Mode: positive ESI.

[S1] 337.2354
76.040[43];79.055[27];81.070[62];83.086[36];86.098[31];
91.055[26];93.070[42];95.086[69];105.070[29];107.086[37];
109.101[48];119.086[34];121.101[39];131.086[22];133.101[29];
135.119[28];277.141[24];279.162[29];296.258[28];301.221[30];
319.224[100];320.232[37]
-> By mass alone: 133.101 C10H13+, 131.086 C10H11+, 121.101 C9H13+, 119.086 C9H11+, 109.101 C8H13+, 107.086 C8H11+, 105.070 C8H9+, 95.086 C7H11+, 93.070 C7H9+, 91.055 C7H7+, 83.086 C6H11+, 81.070 C6H9+, 79.055 C6H7+, 76.040 C2H6NO2+. Commonly read as 91.055 (benzyl or tropylium), though other structures fit. Formula: undetermined. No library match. Retention 263 s.

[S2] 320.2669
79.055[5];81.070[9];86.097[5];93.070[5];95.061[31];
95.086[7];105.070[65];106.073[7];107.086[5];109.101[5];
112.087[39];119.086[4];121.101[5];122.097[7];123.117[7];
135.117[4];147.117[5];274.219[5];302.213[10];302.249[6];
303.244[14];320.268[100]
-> Tentative composition C19H34N3O+. (p = 0.50). Retention 263 s.
Peak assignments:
- m/z 79.055 C6H7+
- m/z 81.070 C6H9+
- m/z 86.097 C5H12N+
- m/z 93.070 C7H9+
- m/z 95.061 C5H7N2+
- m/z 95.086 C7H11+
- m/z 105.070 C8H9+
- m/z 107.086 C8H11+
- m/z 109.101 C8H13+
- m/z 112.087 C5H10N3+
- m/z 119.086 C9H11+
- m/z 121.101 C9H13+
- m/z 122.097 C8H12N+
- m/z 123.117 C9H15+
- m/z 135.117 C10H15+
- m/z 147.117 C11H15+
- m/z 303.244 C19H31N2O+ (loss of NH3)
- m/z 320.268 precursor

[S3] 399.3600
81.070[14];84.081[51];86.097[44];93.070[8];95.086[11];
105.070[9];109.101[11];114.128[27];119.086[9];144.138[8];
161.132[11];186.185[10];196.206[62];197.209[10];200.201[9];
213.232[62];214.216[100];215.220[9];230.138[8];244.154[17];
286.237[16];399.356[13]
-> By mass alone: 161.132 C12H17+, 119.086 C9H11+, 114.128 C7H16N+, 109.101 C8H13+, 105.070 C8H9+, 95.086 C7H11+, 93.070 C7H9+, 86.097 C5H12N+, 84.081 C5H10N+, 81.070 C6H9+. Commonly read as 86.097 (leucine or isoleucine immonium), 84.081 (lysine or pipecolate immonium), though other structures fit. Formula: undetermined. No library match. Retention 263 s.

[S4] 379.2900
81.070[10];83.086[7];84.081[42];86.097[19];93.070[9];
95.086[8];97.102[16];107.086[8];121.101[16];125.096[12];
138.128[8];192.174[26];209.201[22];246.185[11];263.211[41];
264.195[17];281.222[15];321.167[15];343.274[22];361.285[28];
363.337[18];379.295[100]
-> By mass alone: 138.128 C9H16N+, 121.101 C9H13+, 107.086 C8H11+, 97.102 C7H13+, 95.086 C7H11+, 93.070 C7H9+, 86.097 C5H12N+, 84.081 C5H10N+, 83.086 C6H11+, 81.070 C6H9+. Commonly read as 86.097 (leucine or isoleucine immonium), 84.081 (lysine or pipecolate immonium), though other structures fit. Formula: undetermined. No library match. Retention 264 s.

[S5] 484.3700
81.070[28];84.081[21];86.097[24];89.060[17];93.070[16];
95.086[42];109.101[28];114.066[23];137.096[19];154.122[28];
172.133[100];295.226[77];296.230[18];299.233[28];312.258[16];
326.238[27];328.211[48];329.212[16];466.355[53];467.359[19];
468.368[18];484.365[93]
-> By mass alone: 109.101 C8H13+, 95.086 C7H11+, 93.070 C7H9+, 89.060 C4H9O2+, 86.097 C5H12N+, 84.081 C5H10N+, 81.070 C6H9+. Commonly read as 89.060 (polyethylene glycol unit), 86.097 (leucine or isoleucine immonium), 84.081 (lysine or pipecolate immonium), though other structures fit. Formula: undetermined. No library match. Retention 265 s.

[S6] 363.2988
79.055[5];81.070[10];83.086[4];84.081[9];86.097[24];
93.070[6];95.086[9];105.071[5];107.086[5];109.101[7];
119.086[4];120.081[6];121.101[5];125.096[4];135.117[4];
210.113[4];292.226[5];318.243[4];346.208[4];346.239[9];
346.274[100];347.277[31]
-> Tentative composition C22H39N2O2+. (p = 0.68). Retention 265 s.
Peak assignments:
- m/z 79.055 C6H7+
- m/z 81.070 C6H9+
- m/z 84.081 C5H10N+
- m/z 86.097 C5H12N+
- m/z 93.070 C7H9+
- m/z 95.086 C7H11+
- m/z 107.086 C8H11+
- m/z 109.101 C8H13+
- m/z 120.081 C8H10N+
- m/z 121.101 C9H13+
- m/z 292.226 C18H30NO2+ (loss of C4H9N)
- m/z 318.243 C20H32NO2+ (loss of C2H7N)
- m/z 346.274 C22H36NO2+ (loss of NH3)

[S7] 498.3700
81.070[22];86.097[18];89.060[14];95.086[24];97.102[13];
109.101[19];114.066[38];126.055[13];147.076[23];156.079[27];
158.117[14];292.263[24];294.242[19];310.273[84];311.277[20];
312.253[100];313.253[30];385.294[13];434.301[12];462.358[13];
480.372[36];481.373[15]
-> By mass alone: 147.076 C5H11N2O3+, 109.101 C8H13+, 97.102 C7H13+, 95.086 C7H11+, 89.060 C4H9O2+, 86.097 C5H12N+, 81.070 C6H9+. Commonly read as 86.097 (leucine or isoleucine immonium), though other structures fit. Formula: undetermined. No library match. Retention 266 s.

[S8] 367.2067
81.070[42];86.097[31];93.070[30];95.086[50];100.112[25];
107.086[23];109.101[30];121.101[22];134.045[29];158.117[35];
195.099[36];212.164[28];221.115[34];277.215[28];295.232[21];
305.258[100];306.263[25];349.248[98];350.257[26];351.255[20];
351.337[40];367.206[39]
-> By mass alone: 121.101 C9H13+, 109.101 C8H13+, 107.086 C8H11+, 100.112 C6H14N+, 95.086 C7H11+, 93.070 C7H9+, 86.097 C5H12N+, 81.070 C6H9+. Commonly read as 86.097 (leucine or isoleucine immonium), though other structures fit. Formula: undetermined. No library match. Retention 266 s.

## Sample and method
Organism or sample type: Homo sapiens
Acquired on: Q Exactive
Preparation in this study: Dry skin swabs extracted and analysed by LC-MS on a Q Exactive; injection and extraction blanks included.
Sample metadata: material: skin swab, left hip (dry swab); time: 16 days since placement; clinical group: post rupture
Title: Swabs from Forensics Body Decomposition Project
Keywords: Corpse, Swab, Decomposition
